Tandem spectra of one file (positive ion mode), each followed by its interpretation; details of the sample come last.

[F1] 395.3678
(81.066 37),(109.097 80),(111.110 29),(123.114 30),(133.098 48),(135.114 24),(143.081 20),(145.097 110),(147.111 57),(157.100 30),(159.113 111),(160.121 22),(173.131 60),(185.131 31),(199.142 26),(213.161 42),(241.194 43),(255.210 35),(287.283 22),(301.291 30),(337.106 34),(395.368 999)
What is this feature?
Best ion formula, uncertain: C29H47+. A better scan would help confirm this. RT = 308 s

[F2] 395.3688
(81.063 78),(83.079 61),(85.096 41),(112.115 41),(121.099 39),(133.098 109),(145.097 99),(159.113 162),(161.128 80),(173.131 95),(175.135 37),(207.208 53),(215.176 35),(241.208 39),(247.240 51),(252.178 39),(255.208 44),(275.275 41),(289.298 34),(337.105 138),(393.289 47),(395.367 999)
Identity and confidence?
Best ion formula, uncertain: C29H47+. A better scan would help confirm this. RT = 309 s

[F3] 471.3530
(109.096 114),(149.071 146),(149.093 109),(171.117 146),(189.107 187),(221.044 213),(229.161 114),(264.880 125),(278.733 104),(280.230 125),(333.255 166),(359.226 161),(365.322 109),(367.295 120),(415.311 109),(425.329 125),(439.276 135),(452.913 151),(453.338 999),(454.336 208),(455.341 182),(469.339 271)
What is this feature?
Mass differences fit H2O to 453.338. Low-mass fragments fit 171.117 C13H15+. No formula scored well. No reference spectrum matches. RT = 309 s

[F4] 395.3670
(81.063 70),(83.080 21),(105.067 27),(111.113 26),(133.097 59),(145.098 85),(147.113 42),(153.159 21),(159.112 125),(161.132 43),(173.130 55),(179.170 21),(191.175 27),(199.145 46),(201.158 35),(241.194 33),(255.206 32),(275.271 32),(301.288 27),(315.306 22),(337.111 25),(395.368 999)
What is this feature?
Best ion formula, uncertain: C29H47+. RT = 311 s

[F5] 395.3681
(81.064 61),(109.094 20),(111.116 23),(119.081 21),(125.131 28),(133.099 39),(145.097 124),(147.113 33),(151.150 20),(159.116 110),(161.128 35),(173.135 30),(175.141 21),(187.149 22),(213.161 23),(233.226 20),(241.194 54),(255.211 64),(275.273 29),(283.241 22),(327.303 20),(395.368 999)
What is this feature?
Best ion formula, uncertain: C29H47+. RT = 312 s

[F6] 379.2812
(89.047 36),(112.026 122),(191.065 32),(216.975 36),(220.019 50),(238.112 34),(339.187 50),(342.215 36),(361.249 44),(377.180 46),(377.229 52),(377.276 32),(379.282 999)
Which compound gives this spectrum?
Best ion formula, uncertain: C23H39O4+. A better scan would help confirm this. RT = 313 s

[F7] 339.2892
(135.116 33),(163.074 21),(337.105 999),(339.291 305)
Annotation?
Best ion formula, uncertain: C21H39O3+. Another ion of the same compound would help confirm this. Much of the strong signal is not assigned to this ion. RT = 313 s

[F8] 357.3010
(81.065 65),(100.115 63),(107.083 94),(121.096 106),(123.112 90),(125.092 70),(126.094 68),(132.080 65),(133.033 63),(136.117 102),(149.129 116),(199.188 97),(247.250 223),(248.239 119),(265.251 999) C18H33O+,(266.253 264),(267.254 119),(324.694 80),(332.305 70),(339.289 658) C21H39O3+,(340.295 140),(355.265 206)
What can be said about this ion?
Likely formula C21H40O4 ([M+H]+, ion C21H41O4+). (p = 0.80). RT = 314 s

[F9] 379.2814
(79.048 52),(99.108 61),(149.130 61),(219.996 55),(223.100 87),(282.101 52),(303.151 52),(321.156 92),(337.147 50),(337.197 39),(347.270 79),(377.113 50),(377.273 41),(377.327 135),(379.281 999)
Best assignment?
Best ion formula, uncertain: C23H39O4+. A better scan would help confirm this. RT = 314 s

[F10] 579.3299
(180.988 325) C4H6O6P+,(216.990 89) C7H6O6P+,(235.000 296),(237.052 184),(244.983 133) C8H6O7P+,(262.995 999),(263.992 96),(291.063 124),(293.119 88),(319.057 297),(337.069 90) C12H18O9P+,(349.178 117) C16H30O6P+,(375.121 159),(393.137 97),(449.193 536) C20H34O9P+,(450.200 102),(505.258 227) C24H42O9P+,(506.271 96),(523.262 186) C24H44O10P+,(524.277 55),(577.399 96),(579.330 423) precursor
Annotation?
Best ion formula, uncertain: C28H52O10P+. (p = 0.67). RT = 318 s

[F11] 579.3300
(180.988 502) C4H6O6P+,(216.986 191) C7H6O6P+,(219.002 80),(234.997 225) C7H8O7P+,(237.052 116),(244.983 74) C8H6O7P+,(262.995 999),(263.995 101),(293.109 97),(319.054 376),(349.172 113),(375.119 241),(376.123 77),(393.137 159),(394.128 75),(449.195 497) C20H34O9P+,(450.196 218),(505.258 377) C24H42O9P+,(506.256 189),(523.270 186) C24H44O10P+,(524.267 115),(579.330 637)
Which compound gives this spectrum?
Best ion formula, uncertain: C28H52O10P+. (p = 0.67). RT = 318 s

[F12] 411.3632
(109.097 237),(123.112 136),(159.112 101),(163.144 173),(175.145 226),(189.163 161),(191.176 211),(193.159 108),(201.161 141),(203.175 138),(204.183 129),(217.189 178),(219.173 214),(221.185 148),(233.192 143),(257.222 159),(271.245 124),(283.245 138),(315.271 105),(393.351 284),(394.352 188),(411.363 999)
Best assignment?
Best ion formula, uncertain: C29H47O+. RT = 319 s

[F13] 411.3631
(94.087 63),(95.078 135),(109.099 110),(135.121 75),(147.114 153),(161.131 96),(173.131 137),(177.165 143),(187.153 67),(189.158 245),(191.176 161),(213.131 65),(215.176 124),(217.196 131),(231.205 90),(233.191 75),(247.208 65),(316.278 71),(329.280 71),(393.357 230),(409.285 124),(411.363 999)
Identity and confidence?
Best ion formula, uncertain: C29H47O+. RT = 320 s

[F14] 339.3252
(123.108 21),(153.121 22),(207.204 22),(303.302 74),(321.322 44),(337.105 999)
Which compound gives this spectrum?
The ion is C22H43O2+. A better scan would help confirm this. Much of the strong signal is not assigned to this ion. RT = 325 s

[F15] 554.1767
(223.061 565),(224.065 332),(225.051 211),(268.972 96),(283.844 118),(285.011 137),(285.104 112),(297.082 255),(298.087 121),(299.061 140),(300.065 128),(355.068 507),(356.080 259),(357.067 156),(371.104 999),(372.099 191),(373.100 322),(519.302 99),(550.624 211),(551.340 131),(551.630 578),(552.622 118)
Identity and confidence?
Reads as siloxane background ion. (p = 0.95). RT = 326 s

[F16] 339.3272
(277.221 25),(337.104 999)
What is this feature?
The ion is C22H43O2+. A better scan would help confirm this. Much of the strong signal is not assigned to this ion. RT = 326 s

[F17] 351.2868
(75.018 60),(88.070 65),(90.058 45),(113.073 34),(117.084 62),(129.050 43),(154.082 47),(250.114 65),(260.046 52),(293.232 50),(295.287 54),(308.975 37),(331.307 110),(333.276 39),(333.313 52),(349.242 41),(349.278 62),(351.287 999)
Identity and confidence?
The ion is C20H40NaO3+. Another ion of the same compound would help confirm this. RT = 327 s

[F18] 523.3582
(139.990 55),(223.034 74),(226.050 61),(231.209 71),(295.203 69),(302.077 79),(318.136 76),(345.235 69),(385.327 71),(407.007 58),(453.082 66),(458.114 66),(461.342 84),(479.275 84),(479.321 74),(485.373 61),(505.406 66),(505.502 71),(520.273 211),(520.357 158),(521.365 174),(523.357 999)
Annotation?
Best ion formula, uncertain: C28H52NaO7+. A better scan would help confirm this. RT = 331 s

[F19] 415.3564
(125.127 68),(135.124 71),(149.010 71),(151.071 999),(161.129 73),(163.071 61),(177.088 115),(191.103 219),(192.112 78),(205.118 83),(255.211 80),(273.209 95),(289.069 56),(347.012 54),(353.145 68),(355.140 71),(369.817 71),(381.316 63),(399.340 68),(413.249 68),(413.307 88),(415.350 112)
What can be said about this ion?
Best ion formula, uncertain: C28H47O2+. Much of the strong signal is not assigned to this ion. RT = 333 s

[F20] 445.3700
(111.114 50),(164.081 76),(165.087 585),(166.090 83),(170.097 59),(203.096 72),(203.111 64),(205.121 162) C13H17O2+,(211.145 72) C16H19+,(219.140 80),(231.131 53),(257.224 52) C19H29+,(285.036 50),(289.213 58) C19H29O2+,(315.231 53) C21H31O2+,(386.273 50),(402.164 52),(427.357 999) C29H47O2+,(428.361 250),(429.360 130),(443.333 75),(445.371 136) precursor
Which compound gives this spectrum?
Best ion formula, uncertain: C29H49O3+. A better scan would help confirm this. (p = 0.90). RT = 343 s

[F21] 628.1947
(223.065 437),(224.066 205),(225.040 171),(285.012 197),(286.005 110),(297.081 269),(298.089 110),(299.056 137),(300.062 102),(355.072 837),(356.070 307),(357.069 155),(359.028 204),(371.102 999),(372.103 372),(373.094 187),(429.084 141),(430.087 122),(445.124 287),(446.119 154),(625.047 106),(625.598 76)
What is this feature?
Reads as siloxane background ion. (p = 0.95). RT = 344 s

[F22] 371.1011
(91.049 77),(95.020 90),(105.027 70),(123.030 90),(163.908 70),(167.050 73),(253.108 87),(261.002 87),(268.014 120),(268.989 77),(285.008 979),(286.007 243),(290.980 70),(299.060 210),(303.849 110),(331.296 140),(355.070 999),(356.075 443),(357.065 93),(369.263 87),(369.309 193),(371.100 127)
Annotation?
Best ion formula, uncertain: C16H19O10+. Possibly formed in the source. Much of the strong signal is not assigned to this ion. RT = 344 s

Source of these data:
Source: Homo sapiens
Mass spectrometer: maXis
Sample: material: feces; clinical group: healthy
Data set: DrugMetabolism
Keywords: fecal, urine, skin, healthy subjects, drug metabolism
